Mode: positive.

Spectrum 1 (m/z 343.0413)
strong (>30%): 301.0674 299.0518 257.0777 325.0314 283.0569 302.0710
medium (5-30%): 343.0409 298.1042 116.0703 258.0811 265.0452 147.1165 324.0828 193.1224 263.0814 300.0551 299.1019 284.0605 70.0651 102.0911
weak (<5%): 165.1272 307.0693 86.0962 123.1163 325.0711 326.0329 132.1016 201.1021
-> Mass differences fit H2O to 325.0314, CO2 to 299.0518. Assigned ions: 325.0314 C15H10NaO7+, 299.0518 C14H12NaO6+. Ion C15H12NaO8+, likely [M+Na]+ of C15H12O8; structure open. Much of the strong signal is not assigned to this ion. Eluted at 3.5 min.

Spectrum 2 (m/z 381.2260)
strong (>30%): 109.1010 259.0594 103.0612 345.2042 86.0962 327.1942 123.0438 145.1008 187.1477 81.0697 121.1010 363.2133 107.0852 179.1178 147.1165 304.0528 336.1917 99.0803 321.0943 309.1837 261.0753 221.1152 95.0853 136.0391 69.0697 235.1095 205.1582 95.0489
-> Mass differences fit 2 H2O to 345.2042, 3 H2O to 327.1942. By mass alone: 147.1165 C11H15+, 145.1008 C11H13+, 123.0438 C7H7O2+, 121.1010 C9H13+, 109.1010 C8H13+, 107.0852 C8H11+, 86.0962 C5H12N+, 81.0697 C6H9+. Eluted at 3.5 min.

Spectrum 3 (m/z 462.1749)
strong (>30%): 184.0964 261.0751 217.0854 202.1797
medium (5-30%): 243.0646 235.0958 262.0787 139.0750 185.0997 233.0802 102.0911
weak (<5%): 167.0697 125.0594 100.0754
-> Assigned ions: 261.0751 C14H13O5+, 243.0646 C14H11O4+, 235.0958 C13H15O4+, 217.0854 C13H13O3+, 184.0964 C9H14NO3+, 139.0750 C8H11O2+. Ion C23H28NO9+, likely [M+H]+ of C23H27NO9; structure open. Confidence 0.81. Eluted at 3.5 min.

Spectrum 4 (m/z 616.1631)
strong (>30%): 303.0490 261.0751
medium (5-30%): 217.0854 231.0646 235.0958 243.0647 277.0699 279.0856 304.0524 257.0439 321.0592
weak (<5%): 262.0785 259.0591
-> Ion C29H30NO14+, likely [M+NH4]+ of C29H26O14; structure open. This scan alone may not settle the call. Confidence 0.78. Eluted at 3.5 min.

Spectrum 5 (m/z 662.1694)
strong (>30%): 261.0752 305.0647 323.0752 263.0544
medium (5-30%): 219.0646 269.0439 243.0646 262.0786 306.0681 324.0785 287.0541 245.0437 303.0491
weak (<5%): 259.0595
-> Ion C30H32NO16+, likely [2M+NH4]+ of C15H14O8; structure open. Another ion of the same compound would help confirm this. Confidence 0.78. Eluted at 3.6 min.

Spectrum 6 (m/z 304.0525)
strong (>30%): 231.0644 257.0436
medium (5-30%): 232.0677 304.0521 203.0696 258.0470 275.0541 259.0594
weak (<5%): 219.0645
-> Ion formula probably C15H11O7+. What was isolated is the M+1 isotope of that ion. Confidence 0.84. Eluted at 3.5 min.

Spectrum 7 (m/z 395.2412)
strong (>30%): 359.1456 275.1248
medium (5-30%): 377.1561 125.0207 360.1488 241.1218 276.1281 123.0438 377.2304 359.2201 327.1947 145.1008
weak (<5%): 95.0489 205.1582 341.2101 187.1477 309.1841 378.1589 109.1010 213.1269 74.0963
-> Ion formula probably C22H35O6+. This scan alone may not settle the call. Much of the strong signal is not assigned to this ion. Eluted at 3.6 min.

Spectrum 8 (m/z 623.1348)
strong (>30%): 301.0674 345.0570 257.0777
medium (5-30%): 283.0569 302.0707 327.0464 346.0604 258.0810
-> Ion formula probably C29H28NaO14+. Another ion of the same compound would help confirm this. Confidence 0.77. Eluted at 3.6 min.

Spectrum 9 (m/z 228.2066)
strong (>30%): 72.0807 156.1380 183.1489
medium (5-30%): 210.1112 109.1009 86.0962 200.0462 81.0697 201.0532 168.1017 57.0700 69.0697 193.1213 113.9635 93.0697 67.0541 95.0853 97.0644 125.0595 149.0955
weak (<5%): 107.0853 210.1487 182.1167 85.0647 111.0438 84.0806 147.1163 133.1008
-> Mass differences fit C2H7N to 183.1489. Composition C12H26N3O+; not identified further. This scan alone may not settle the call. Confidence 0.94. Eluted at 3.6 min.

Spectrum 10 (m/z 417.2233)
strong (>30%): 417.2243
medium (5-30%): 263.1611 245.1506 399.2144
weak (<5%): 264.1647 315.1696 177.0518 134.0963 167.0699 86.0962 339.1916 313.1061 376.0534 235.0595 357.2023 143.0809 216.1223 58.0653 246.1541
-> Peaks explained: 399.2144 C22H32NaO5+, 263.1611 C14H24NaO3+, 245.1506 C14H22NaO2+. Ion C22H34NaO6+, likely [M+Na]+ of C22H34O6; structure open. Confidence 0.90. Eluted at 3.6 min.

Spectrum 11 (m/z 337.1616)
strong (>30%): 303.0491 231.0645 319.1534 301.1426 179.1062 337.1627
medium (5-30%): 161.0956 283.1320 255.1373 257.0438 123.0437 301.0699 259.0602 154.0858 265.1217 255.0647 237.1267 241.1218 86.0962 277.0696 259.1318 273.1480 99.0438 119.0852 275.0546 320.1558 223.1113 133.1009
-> Ion formula probably C16H26NaO6+. This scan alone may not settle the call. Eluted at 3.5 min.

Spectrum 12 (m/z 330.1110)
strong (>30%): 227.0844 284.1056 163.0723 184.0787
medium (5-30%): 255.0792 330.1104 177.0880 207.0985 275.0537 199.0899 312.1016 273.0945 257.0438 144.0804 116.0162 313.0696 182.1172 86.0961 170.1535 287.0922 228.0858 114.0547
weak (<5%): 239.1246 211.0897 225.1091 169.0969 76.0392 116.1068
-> Mass differences fit H2O to 312.1016, CH2O2 to 284.1056, C2H5NO2 to 255.0792. Fragments: 312.1016 C13H18N3O4S+, 284.1056 C12H18N3O3S+, 255.0792 C11H15N2O3S+, 227.0844 C10H15N2O2S+, 199.0899 C9H15N2OS+, 184.0787 C9H14NOS+. Ion formula probably C13H20N3O5S+. Confidence 0.51. Eluted at 3.6 min.

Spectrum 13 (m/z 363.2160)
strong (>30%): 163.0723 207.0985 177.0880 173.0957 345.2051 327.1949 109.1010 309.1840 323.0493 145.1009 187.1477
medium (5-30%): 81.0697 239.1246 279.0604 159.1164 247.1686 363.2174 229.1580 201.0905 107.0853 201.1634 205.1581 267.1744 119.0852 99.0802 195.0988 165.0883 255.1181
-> Mass differences fit H2O to 345.2051, 2 H2O to 327.1949, 3 H2O to 309.1840, C6H10O5 to 201.1634. Assigned ions: 345.2051 C21H29O4+, 327.1949 C21H27O3+, 173.0957 C12H13O+. Ion C21H31O5+, likely [M+H]+ of C21H30O5; structure open. Confidence 0.73. Eluted at 3.5 min.

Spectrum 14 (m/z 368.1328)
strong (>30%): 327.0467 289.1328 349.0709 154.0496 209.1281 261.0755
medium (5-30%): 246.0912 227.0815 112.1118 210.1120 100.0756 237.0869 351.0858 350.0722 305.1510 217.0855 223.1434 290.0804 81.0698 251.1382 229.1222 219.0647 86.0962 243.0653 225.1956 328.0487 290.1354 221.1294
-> Ion formula probably C17H22NO8+. This scan alone may not settle the call. Eluted at 3.6 min.

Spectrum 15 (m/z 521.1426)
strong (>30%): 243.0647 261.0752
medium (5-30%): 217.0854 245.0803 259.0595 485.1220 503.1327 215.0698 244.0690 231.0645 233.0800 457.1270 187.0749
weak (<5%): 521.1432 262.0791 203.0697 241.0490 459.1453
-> Mass differences fit H2O to 503.1327, 2 H2O to 485.1220. Fragments: 261.0752 C14H13O5+, 245.0803 C14H13O4+, 243.0647 C14H11O4+, 217.0854 C13H13O3+. Ion formula probably C28H25O10+. Confidence 0.81. Eluted at 3.5 min.

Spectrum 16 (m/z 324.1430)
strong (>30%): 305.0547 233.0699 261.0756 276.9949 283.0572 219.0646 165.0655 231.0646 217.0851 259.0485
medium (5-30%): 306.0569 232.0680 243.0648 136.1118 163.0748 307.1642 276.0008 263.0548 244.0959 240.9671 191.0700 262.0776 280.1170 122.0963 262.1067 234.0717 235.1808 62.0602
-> Fragment formulas: 261.0756 C14H13O5+, 219.0646 C12H11O4+. Ion formula probably C16H22NO6+. Much of the strong signal is not assigned to this ion. Eluted at 3.5 min.

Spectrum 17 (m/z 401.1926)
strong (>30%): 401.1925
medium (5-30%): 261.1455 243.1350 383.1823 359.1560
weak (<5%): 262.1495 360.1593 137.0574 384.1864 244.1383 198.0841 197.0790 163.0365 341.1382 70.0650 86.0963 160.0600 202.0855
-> Mass differences fit H2O to 383.1823. Ion C21H30NaO6+, likely [M+Na]+ of C21H30O6; structure open. This scan alone may not settle the call. Confidence 0.92. Eluted at 3.5 min.

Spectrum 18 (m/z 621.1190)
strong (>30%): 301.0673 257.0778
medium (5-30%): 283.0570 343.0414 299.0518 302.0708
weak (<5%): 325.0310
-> Ion formula probably C29H26NaO14+. Another ion of the same compound would help confirm this. Confidence 0.77. Eluted at 3.5 min.

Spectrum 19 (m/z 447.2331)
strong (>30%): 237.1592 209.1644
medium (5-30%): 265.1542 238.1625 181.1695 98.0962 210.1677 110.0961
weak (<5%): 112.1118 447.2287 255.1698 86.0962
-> By mass alone: 110.0961 C7H12N+, 98.0962 C6H12N+. Formula candidates: C20H35N2O9+ (85% of fragment height); C21H39N2O4S2+ (94% of fragment height). Eluted at 3.6 min.

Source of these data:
Source: Alternaria
Mass spectrometer: Q Exactive
Preparation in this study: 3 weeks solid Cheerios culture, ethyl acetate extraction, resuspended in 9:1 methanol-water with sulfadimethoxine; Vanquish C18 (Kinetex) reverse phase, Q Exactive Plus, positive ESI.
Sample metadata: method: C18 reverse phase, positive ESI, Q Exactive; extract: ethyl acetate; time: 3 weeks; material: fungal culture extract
Data set: Chemical and Genetic Fungal Diversity
Keywords: LCMS, ALTERNARIA
